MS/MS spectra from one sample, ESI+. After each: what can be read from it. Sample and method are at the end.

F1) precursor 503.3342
147.1166 12
149.1317 14
151.1104 12
155.1059 12 C9H15O2+
161.1317 11
163.1113 12
249.1100 57 C12H18NaO4+
259.2033 11 C16H28NaO+
277.2160 51
307.2616 18
317.2078 15 C18H30NaO3+
501.3188 33
501.3635 20
503.3347 100 precursor
-> Best ion formula, uncertain: C28H48NaO6+. Confidence 0.61. RT 4.4 min.

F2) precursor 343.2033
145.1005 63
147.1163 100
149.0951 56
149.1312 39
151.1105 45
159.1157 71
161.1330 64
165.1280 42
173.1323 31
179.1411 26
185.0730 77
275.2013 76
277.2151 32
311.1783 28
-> Low-mass fragments fit 173.1323 C13H17+. Formula: undetermined. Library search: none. RT 4.4 min.

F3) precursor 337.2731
145.1012 14
147.1169 48
149.1324 25
151.1109 48
159.1155 17
161.1321 49
165.1269 26
175.1493 21
177.1269 19 C12H17O+
231.2120 24
249.2217 14 C17H29O+ (C4H8O2 lost)
259.2068 18
277.2159 100
278.2200 24
-> Likely formula C21H36O3 ([M+H]+, ion C21H37O3+). Confidence 0.83. RT 4.4 min.

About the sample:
Acquired on: maXis
Sample metadata: method: LC-MS/MS, maXis Q-ToF, positive mode; run type: standard; material: synthetic acyl ester mixture with fatty acid C18:2
Study: Synthetic mixtures of acyl esters
Accession: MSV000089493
